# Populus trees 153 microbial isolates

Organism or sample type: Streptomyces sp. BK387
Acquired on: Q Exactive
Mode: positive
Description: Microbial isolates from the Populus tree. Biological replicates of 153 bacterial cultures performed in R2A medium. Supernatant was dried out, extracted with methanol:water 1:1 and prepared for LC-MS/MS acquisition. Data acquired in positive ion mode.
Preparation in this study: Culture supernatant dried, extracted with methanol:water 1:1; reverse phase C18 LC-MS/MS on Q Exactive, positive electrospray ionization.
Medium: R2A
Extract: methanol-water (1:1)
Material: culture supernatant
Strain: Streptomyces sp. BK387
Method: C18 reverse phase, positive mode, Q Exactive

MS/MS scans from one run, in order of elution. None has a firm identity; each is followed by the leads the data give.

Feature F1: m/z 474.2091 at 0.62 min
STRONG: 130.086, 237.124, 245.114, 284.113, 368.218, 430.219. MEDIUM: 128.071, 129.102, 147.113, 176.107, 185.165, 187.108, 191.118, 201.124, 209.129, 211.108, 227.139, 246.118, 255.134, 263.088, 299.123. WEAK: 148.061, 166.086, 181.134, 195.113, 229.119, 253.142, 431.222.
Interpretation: Candidate ion formulas, none certain: C20H32N3O10+, score 0.23. Losses from the precursor: CO2 to 430.219. Fragments with one fitting formula: 147.113 C6H15N2O2+, 130.086 C6H12NO2+, 128.071 C6H10NO2+.

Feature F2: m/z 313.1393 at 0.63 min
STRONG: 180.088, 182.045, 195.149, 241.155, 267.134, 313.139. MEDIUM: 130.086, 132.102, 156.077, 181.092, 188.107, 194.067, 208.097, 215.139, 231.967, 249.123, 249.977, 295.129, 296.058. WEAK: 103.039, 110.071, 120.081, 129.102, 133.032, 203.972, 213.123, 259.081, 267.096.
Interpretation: Fragment formulas: 267.134 C13H19N2O4+, 241.155 C12H21N2O3+, 195.149 C11H19N2O+, 182.045 C8H8NO4+. Tentative composition C14H21N2O6+. Confidence 0.54.

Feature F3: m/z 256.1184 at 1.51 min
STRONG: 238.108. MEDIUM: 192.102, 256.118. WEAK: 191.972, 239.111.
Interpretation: Assigned ions: 238.108 C12H16NO4+, 192.102 C11H14NO2+. Tentative composition C12H18NO5+. Confidence 0.87.

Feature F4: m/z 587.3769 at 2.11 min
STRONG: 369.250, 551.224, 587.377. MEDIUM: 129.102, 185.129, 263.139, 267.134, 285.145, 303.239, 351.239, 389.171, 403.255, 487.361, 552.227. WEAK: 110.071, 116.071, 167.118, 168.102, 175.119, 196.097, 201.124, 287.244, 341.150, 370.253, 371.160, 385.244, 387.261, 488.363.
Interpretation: Fragments with one fitting formula: 167.118 C9H15N2O+, 129.102 C6H13N2O+, 116.071 C5H10NO2+.

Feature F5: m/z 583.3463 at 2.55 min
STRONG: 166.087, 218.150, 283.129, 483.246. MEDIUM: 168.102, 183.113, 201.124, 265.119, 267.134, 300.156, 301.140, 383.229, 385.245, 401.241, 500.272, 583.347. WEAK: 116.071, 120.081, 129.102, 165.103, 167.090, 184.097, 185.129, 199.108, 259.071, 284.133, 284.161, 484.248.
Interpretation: Fragment formulas: 483.246 C22H35N4O8+, 166.087 C9H12NO2+. C27H47N6O8+; most likely C27H46N6O8 as [M+H]+. No structure assigned. Likely class: Macrolactams. Confidence 0.90.

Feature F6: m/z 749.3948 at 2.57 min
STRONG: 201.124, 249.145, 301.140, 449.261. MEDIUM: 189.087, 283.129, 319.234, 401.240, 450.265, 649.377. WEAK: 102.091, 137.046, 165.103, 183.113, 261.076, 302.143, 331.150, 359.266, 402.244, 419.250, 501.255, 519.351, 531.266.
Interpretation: Fragments with one fitting formula: 165.103 C9H13N2O+, 137.046 C5H5N4O+, 102.091 C5H12NO+.

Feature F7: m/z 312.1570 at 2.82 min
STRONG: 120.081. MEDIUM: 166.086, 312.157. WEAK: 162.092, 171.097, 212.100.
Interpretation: Candidate ion formulas, none certain: C12H27NO6P+, score 0.13. Fragments with one fitting formula: 120.081 C8H10N+. Commonly read as 120.081 (phenylalanine immonium), though other structures fit.

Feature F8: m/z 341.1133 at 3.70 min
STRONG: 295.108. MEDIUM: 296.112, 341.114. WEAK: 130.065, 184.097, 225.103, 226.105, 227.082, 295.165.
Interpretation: Fragments: 295.108 C17H15N2O3+, 227.082 C13H11N2O2+, 225.103 C14H13N2O+, 130.065 C9H8N+. C18H17N2O5+; most likely C18H16N2O5 as [M+H]+. No structure assigned. Confidence 0.74.

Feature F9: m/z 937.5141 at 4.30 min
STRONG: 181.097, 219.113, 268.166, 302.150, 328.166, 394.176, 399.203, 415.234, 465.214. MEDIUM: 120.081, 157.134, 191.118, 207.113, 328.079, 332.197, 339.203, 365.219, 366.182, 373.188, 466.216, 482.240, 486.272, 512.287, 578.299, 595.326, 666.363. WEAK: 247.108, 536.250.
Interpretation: Fragments with one fitting formula: 157.134 C8H17N2O+, 120.081 C8H10N+. Commonly read as 120.081 (phenylalanine immonium), though other structures fit.

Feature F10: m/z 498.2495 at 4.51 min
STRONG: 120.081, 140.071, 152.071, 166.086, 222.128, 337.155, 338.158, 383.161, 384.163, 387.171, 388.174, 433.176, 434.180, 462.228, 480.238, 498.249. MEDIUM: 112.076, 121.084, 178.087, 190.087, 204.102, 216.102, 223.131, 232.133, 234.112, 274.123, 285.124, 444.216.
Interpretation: Losses from the precursor: H2O to 480.238, 2 H2O to 462.228. Fragments with one fitting formula: 152.071 C8H10NO2+, 140.071 C7H10NO2+, 120.081 C8H10N+. Commonly read as 120.081 (phenylalanine immonium), though other structures fit.

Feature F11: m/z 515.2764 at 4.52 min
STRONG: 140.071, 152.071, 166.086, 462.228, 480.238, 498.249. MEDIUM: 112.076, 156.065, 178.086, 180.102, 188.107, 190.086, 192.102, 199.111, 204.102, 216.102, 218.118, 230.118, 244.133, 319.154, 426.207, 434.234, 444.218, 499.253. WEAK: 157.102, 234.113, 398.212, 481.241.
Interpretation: Main product ions: 498.249 C28H36NO7+, 480.238 C28H34NO6+, 462.228 C28H32NO5+, 140.071 C7H10NO2+. Tentative composition C28H39N2O7+. Confidence 0.70.

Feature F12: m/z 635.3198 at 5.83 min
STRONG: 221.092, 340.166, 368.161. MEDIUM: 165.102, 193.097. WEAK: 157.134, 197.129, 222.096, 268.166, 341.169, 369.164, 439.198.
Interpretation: Fragments with one fitting formula: 165.102 C9H13N2O+, 157.134 C8H17N2O+.

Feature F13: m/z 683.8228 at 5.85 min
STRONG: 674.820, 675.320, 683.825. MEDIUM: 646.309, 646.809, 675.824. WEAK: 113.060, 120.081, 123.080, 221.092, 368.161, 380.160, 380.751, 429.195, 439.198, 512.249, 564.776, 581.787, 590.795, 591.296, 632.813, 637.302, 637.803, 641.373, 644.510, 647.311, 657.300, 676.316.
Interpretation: Fragments with one fitting formula: 123.080 C8H11O+, 120.081 C8H10N+, 113.060 C6H9O2+.

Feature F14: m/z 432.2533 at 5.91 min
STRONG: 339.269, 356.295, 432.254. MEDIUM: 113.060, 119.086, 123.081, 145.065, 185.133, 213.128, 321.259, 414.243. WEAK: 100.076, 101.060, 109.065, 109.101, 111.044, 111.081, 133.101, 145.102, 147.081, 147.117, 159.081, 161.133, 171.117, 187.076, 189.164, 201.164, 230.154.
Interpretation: Composition C28H34NO3+; not identified further. Another ion of the same compound would help confirm this.

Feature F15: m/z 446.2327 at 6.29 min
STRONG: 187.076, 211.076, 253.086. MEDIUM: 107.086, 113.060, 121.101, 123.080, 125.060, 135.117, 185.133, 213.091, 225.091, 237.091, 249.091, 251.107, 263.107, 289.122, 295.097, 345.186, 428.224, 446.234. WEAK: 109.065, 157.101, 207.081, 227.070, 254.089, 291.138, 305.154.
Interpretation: Peaks explained: 253.086 C16H13O3+, 211.076 C14H11O2+, 187.076 C12H11O2+. Tentative composition C28H32NO4+. Confidence 0.89.
